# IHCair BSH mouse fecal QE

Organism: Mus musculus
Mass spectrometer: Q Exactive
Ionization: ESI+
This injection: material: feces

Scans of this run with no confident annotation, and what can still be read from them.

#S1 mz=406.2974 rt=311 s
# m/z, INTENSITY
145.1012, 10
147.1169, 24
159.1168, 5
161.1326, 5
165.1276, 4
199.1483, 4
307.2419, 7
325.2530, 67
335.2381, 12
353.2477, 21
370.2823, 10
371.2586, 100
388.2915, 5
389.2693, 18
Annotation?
Likely 3,12-Diketocholanic acid, CC(CCC(=O)O)C1CCC2C3CCC4CC(=O)CCC4(C)C3CC(=O)C12C (C24H36O4, [M+NH4]+). Likely class: Steroids and steroid derivatives.
Peaks: 389.2693 C24H37O4+ loss of NH3; 371.2586 C24H35O3+ loss of H2O + NH3; 353.2477 C24H33O2+ loss of 2 H2O + NH3; 335.2381 C24H31O+ loss of H9NO3; 325.2530 C23H33O+ loss of CH7NO3; 307.2419 C23H31+ loss of CH9NO4; 199.1483 C15H19+; 165.1276 C11H17O+; 161.1326 C12H17+; 159.1168 C12H15+; 147.1169 C11H15+; 145.1012 C11H13+
Possible structures for C24H36O4 [M+NH4]+ (probability): 0.71 3,12-Diketocholanic acid, CC(CCC(=O)O)C1CCC2C3CCC4CC(=O)CCC4(C)C3CC(=O)C12C; 0.05 3,7-Diketocholanic acid, CC(CCC(=O)O)C1CCC2C3C(=O)CC4CC(=O)CCC4(C)C3CCC12C; 0.24 something else

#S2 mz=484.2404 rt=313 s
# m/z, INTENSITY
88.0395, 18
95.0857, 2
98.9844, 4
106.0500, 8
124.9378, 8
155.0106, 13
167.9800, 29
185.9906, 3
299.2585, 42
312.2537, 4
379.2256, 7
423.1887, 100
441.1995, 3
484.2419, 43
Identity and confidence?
Fragments with one fitting formula: 106.0500 C3H8NO3+, 88.0395 C3H6NO2+.

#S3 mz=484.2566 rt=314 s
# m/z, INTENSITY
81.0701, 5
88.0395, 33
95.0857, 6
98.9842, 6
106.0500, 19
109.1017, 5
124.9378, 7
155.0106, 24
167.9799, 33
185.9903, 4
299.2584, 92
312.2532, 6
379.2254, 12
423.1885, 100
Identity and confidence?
Fragments with one fitting formula: 106.0500 C3H8NO3+, 95.0857 C7H11+, 88.0395 C3H6NO2+.

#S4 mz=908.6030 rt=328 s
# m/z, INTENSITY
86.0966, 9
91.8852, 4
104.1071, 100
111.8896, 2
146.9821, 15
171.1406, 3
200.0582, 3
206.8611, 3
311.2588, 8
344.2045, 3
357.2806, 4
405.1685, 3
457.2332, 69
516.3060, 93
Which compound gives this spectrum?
Fragments with one fitting formula: 104.1071 C5H14NO+, 86.0966 C5H12N+. Often a marker: 104.1071 (choline); isomers are possible.

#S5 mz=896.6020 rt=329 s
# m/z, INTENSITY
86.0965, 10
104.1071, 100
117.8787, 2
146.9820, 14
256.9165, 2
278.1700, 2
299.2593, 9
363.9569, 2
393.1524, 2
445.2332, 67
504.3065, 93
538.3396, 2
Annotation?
Fragments with one fitting formula: 104.1071 C5H14NO+, 86.0965 C5H12N+. Often a marker: 104.1071 (choline); isomers are possible.

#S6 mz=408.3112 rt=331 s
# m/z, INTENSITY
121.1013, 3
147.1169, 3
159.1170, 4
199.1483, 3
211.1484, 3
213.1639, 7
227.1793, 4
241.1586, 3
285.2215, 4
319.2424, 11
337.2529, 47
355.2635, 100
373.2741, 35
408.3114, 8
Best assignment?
Likely 7alpha-hydroxy-3-oxo-5beta-cholan-24-oate, CC(CCC(=O)O)C1CCC2C3C(O)CC4CC(=O)CCC4(C)C3CCC12C or a close isomer (C24H38O4, [M+NH4]+). Likely class: Steroids and steroid derivatives.
Peaks: 408.3114 C24H42NO4+ precursor; 373.2741 C24H37O3+ loss of H2O + NH3; 355.2635 C24H35O2+ loss of 2 H2O + NH3; 337.2529 C24H33O+ loss of H9NO3; 319.2424 C24H31+ loss of H11NO4; 213.1639 C16H21+
Possible structures for C24H38O4 [M+NH4]+ (probability): 0.28 12alpha-hydroxy-3-oxo-5beta-cholan-24-oate, CC(CCC(=O)O)C1CCC2C3CCC4CC(=O)CCC4(C)C3CC(O)C12C; 0.21 7alpha-hydroxy-3-oxo-5beta-cholan-24-oate, CC(CCC(=O)O)C1CCC2C3C(O)CC4CC(=O)CCC4(C)C3CCC12C; 0.03 CC(CCC(=O)O)C1CCC2C3CC(=O)C4CC(O)CCC4(C)C3CCC12C; 0.48 something else

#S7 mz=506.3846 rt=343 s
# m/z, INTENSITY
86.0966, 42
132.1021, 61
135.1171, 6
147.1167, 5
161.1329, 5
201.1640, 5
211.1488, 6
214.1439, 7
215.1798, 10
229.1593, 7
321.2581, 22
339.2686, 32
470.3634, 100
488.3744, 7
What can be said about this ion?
Likely leucinodeoxycholic acid, CC(C)CC(NC(=O)CCC(C)C1CCC2C3CCC4CC(O)CCC4(C)C3CC(O)C12C)C(=O)O or a close isomer (C30H51NO5, [M+H]+). Likely class: Steroids and steroid derivatives.
Peaks: 488.3744 C30H50NO4+ loss of H2O; 470.3634 C30H48NO3+ loss of 2 H2O; 229.1593 C16H21O+; 215.1798 C16H23+; 214.1439 C11H20NO3+; 211.1488 C16H19+; 201.1640 C15H21+; 161.1329 C12H17+; 147.1167 C11H15+; 135.1171 C10H15+; 132.1021 C6H14NO2+; 86.0966 C5H12N+
Possible structures for C30H51NO5 [M+H]+ (probability): 0.74 leucinodeoxycholic acid, CC(C)CC(NC(=O)CCC(C)C1CCC2C3CCC4CC(O)CCC4(C)C3CC(O)C12C)C(=O)O; 0.03 Ile-DCA, CCC(C)C(NC(=O)CCC(C)C1CCC2C3CCC4CC(O)CCC4(C)C3CC(O)C12C)C(=O)O; 0.23 something else

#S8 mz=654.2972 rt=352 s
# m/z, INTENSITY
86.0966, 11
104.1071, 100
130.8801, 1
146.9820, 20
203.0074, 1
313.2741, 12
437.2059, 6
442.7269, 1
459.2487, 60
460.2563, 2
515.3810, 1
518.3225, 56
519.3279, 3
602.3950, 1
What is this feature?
Fragments with one fitting formula: 104.1071 C5H14NO+, 86.0966 C5H12N+. Often a marker: 104.1071 (choline); isomers are possible.

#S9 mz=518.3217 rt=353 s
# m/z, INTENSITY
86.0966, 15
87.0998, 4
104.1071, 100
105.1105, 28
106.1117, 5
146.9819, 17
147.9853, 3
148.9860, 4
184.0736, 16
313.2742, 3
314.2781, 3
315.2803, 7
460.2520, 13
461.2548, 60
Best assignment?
Probably LPC 16:0, C24H50NO7P, as [M+Na]+.
Peaks: 146.9819 C2H5NaO4P+; 104.1071 C5H14NO+; 86.0966 C5H12N+

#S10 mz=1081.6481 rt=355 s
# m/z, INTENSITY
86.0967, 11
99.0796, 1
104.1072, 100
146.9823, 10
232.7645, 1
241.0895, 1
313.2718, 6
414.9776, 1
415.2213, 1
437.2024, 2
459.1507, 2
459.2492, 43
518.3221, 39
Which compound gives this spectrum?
Fragments with one fitting formula: 104.1072 C5H14NO+, 86.0967 C5H12N+. Often a marker: 104.1072 (choline); isomers are possible.

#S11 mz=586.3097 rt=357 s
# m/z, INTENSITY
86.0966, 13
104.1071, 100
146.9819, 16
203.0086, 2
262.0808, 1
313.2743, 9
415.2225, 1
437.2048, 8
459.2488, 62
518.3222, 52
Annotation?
Fragments with one fitting formula: 104.1071 C5H14NO+, 86.0966 C5H12N+. Often a marker: 104.1071 (choline); isomers are possible.

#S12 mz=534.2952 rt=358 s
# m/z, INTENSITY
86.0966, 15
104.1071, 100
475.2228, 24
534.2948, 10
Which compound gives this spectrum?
Probably LPC 16:0, C24H50NO7P, as [M+K]+.
Peaks: 534.2948 C24H50KNO7P+ precursor; 475.2228 C21H41KO7P+ loss of C3H9N; 104.1071 C5H14NO+; 86.0966 C5H12N+

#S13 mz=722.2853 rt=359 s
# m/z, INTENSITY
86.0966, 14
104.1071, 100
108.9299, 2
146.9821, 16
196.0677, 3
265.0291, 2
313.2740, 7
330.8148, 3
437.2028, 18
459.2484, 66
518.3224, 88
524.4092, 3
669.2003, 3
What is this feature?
Fragments with one fitting formula: 104.1071 C5H14NO+, 86.0966 C5H12N+. Often a marker: 104.1071 (choline); isomers are possible.

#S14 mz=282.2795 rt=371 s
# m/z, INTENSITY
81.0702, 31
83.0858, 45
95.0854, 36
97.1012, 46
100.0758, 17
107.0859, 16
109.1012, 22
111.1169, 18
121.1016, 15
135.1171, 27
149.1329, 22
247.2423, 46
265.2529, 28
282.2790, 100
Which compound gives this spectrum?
A weak lead: FA 18:1 amide, C18H35NO, [M+H]+.
Peaks: 282.2790 C18H36NO+ precursor; 265.2529 C18H33O+ loss of NH3; 247.2423 C18H31+ loss of H2O + NH3; 149.1329 C11H17+; 135.1171 C10H15+; 121.1016 C9H13+; 111.1169 C8H15+; 109.1012 C8H13+; 107.0859 C8H11+; 100.0758 C5H10NO+; 97.1012 C7H13+; 95.0854 C7H11+; 83.0858 C6H11+; 81.0702 C6H9+

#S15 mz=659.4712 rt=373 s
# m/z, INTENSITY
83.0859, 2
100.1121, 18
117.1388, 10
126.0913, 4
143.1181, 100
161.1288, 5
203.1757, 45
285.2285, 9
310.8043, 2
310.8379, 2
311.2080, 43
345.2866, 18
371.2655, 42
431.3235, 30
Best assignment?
C32H63N6O8+; most likely C32H62N6O8 as [M+H]+. No structure assigned. Likely class: Organic carbonic acids and derivatives.
Peaks: 431.3235 C21H43N4O5+; 371.2655 C18H35N4O4+; 345.2866 C17H37N4O3+; 285.2285 C14H29N4O2+; 203.1757 C10H23N2O2+; 161.1288 C7H17N2O2+; 143.1181 C7H15N2O+; 117.1388 C6H17N2+; 100.1121 C6H14N+
Possible structures for C32H62N6O8 [M+H]+ (probability): 0.21 CC(C)OC(=O)NCCCCCCNC(=O)N(CCCCCCNC(=O)OC(C)C)C(=O)NCCCCCCNC(=O)OC(C)C (in silico); 0.79 something else
